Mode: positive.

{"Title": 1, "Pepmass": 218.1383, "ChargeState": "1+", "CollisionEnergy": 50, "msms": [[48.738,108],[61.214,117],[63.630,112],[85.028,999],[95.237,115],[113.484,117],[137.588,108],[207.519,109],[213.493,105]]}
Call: Ion formula C10H20NO4+; adduct and structure open. This scan alone may not settle the call. Estimated probability 0.98. Eluted at 2.4 min.
Peaks: m/z 85.028 C4H5O2+

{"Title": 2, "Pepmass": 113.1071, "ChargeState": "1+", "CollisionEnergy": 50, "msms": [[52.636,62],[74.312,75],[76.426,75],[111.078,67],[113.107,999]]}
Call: Ion formula C6H13N2+; adduct and structure open. This scan alone may not settle the call. Eluted at 2.4 min.

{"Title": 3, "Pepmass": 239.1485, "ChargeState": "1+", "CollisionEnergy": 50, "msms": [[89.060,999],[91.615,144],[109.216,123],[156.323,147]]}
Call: Tentatively pentaethylene glycol, OCCOCCOCCOCCOCCO (C10H22O6, [M+H]+). This scan alone may not settle the call. Estimated probability 0.55. Eluted at 2.4 min.
Ranked candidates for C10H22O6 [M+H]+: pentaethylene glycol, OCCOCCOCCOCCOCCO 55%; something else 45%
Peaks: m/z 89.060 C4H9O2+

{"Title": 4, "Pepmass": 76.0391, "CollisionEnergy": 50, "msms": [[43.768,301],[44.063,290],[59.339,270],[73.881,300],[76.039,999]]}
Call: Best ion formula, uncertain: C2H6NO2+. This scan alone may not settle the call. Much of the strong signal is not assigned to this ion. Eluted at 2.4 min.

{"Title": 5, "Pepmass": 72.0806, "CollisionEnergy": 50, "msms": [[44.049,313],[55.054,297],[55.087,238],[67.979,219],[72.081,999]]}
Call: Ion formula C4H10N+; adduct and structure open. May be an in-source fragment. Estimated probability 1.00. Eluted at 2.4 min.
Peaks: m/z 44.049 C2H6N+ (C2H4 lost); m/z 55.054 C4H7+ (NH3 lost); m/z 72.081 C4H10N+ (precursor)

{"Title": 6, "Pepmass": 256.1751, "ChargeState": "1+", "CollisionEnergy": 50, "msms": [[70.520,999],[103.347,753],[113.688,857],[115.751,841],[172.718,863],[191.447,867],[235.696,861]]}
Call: Best ion formula, uncertain: C10H26NO6+. Another ion of the same compound would help confirm this. Much of the strong signal is not assigned to this ion. Eluted at 2.4 min.

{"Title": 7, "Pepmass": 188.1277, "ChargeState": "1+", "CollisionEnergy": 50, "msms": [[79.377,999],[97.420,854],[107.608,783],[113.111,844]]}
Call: Best ion formula, uncertain: C9H18NO3+. This scan alone may not settle the call. Much of the strong signal is not assigned to this ion. Eluted at 2.4 min.

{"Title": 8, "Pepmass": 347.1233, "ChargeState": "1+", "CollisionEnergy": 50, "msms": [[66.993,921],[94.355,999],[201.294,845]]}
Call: Best ion formula, uncertain: C17H19N2O6+. This scan alone may not settle the call. Much of the strong signal is not assigned to this ion. Eluted at 2.4 min.

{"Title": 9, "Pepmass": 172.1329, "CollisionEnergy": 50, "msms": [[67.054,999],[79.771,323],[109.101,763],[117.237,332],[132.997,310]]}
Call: Ion formula C9H18NO2+; adduct and structure open. Estimated probability 0.99. Eluted at 2.4 min.
Peaks: m/z 67.054 C5H7+; m/z 109.101 C8H13+ (CH5NO2 lost)

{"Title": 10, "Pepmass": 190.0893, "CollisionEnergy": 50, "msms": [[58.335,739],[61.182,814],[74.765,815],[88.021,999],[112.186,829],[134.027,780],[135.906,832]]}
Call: Ion C8H16NO2S+, likely [M+H]+ of C8H15NO2S; structure open. Much of the strong signal is not assigned to this ion. Eluted at 2.4 min.

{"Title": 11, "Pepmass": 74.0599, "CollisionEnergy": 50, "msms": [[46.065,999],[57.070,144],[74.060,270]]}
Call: Ion C3H8NO+, likely [M+H]+ of C3H7NO; structure open. Estimated probability 0.98. The spectrum may be mixed. Eluted at 2.4 min.
Ranked candidates for C3H7NO [M+H]+: Dimethylformamide, CN(C)C=O 49%; N-Methylacetamide, CNC(C)=O 11%; something else 40%
Peaks: m/z 46.065 C2H8N+ (CO lost); m/z 74.060 C3H8NO+ (precursor)

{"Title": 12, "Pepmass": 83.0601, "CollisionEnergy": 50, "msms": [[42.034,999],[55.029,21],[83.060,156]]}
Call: Ion formula C4H7N2+; adduct and structure open. This scan alone may not settle the call. Estimated probability 0.98. Eluted at 2.4 min.
Peaks: m/z 42.034 C2H4N+ (C2H3N lost); m/z 83.060 C4H7N2+ (precursor)

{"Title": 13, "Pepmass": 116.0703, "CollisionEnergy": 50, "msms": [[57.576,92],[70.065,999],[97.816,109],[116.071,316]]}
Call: Ion C5H10NO2+, likely [M+H]+ of C5H9NO2; structure open. Likely class: Carboxylic acids and derivatives. This scan alone may not settle the call. Estimated probability 0.79. Eluted at 2.4 min.
Ranked candidates for C5H9NO2 [M+H]+: Proline, O=C(O)C1CCCN1 33%; something else 67%
Peaks: m/z 70.065 C4H8N+ (CH2O2 lost); m/z 116.071 C5H10NO2+ (precursor)

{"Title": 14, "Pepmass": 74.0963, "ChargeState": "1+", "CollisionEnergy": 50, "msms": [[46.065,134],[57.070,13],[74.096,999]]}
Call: Ion formula C4H12N+; adduct and structure open. May be an in-source fragment. Estimated probability 1.00. Eluted at 2.4 min.
Peaks: m/z 46.065 C2H8N+ (C2H4 lost); m/z 57.070 C4H9+ (NH3 lost); m/z 74.096 C4H12N+ (precursor)

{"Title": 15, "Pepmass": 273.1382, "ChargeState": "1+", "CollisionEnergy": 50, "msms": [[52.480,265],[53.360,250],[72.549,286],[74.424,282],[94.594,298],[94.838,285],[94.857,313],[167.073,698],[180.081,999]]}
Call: Ion formula C19H17N2+; adduct and structure open. This scan alone may not settle the call. Much of the strong signal is not assigned to this ion. Eluted at 2.4 min.

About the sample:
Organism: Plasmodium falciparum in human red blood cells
Acquired on: Thermo Orbitrap Exploris 240
Health: infected
Time: 8 h
Dose: 41 µM
Material: red blood cells
Strain: PfD7-GFP
Sample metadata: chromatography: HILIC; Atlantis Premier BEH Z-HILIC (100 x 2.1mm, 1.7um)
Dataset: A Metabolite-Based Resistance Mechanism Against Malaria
